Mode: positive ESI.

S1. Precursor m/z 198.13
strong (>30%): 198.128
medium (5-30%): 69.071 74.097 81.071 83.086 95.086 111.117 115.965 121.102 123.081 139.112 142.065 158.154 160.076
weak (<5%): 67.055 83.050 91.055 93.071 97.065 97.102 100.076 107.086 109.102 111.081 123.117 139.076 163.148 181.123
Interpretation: Small ions: 123.117 C9H15+, 121.102 C9H13+, 111.117 C8H15+, 109.102 C8H13+, 107.086 C8H11+, 97.102 C7H13+, 95.086 C7H11+, 93.071 C7H9+, 91.055 C7H7+. No confident formula. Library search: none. RT 2584 s.

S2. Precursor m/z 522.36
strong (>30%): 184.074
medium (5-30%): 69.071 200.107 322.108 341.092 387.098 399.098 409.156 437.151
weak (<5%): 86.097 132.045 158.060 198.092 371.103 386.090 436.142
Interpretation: No confident formula. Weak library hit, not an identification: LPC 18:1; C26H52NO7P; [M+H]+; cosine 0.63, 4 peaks. RT 2586 s.

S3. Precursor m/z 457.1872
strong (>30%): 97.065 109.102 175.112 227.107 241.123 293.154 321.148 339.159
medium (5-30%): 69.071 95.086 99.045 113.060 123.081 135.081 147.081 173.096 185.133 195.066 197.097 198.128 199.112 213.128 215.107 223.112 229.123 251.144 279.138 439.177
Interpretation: Small ions: 135.081 C9H11O+, 123.081 C8H11O+, 113.060 C6H9O2+, 97.065 C6H9O+, 95.086 C7H11+. No confident formula. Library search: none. RT 2581 s.

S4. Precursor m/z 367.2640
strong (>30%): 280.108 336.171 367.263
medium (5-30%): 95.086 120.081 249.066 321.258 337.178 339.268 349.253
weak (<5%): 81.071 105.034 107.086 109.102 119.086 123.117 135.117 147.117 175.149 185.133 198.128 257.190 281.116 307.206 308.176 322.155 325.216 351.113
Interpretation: Small ions: 120.081 C8H10N+, 95.086 C7H11+. No confident formula. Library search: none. RT 2582 s.

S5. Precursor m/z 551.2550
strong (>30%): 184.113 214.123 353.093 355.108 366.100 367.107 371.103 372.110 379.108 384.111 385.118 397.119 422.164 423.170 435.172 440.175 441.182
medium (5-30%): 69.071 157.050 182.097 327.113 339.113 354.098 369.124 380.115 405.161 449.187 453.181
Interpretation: Small ions: 157.050 C7H9O4+. No confident formula. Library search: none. RT 2584 s.

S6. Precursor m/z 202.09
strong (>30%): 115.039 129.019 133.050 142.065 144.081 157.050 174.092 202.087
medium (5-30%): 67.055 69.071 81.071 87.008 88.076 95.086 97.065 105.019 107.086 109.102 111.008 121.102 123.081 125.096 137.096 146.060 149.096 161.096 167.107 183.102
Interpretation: Small ions: 137.096 C9H13O+, 125.096 C8H13O+, 123.081 C8H11O+, 121.102 C9H13+, 109.102 C8H13+, 107.086 C8H11+, 97.065 C6H9O+, 95.086 C7H11+. No confident formula. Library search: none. RT 2586 s.

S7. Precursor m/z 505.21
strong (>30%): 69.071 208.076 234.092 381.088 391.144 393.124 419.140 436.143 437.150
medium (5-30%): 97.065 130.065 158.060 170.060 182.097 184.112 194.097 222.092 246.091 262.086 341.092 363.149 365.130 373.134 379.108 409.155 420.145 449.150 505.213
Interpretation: Small ions: 130.065 C9H8N+, 97.065 C6H9O+. No confident formula. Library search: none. RT 2580 s.

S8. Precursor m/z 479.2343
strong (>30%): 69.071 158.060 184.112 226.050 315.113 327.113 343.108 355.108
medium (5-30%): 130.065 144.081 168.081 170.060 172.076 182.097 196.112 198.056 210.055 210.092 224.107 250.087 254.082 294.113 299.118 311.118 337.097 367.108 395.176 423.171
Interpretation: Small ions: 144.081 C10H10N+, 130.065 C9H8N+. No confident formula. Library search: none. RT 2582 s.

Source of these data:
Source: Aspergillus terreus
Acquired on: Q Exactive
Project: FAC-MS A terreus
Accession: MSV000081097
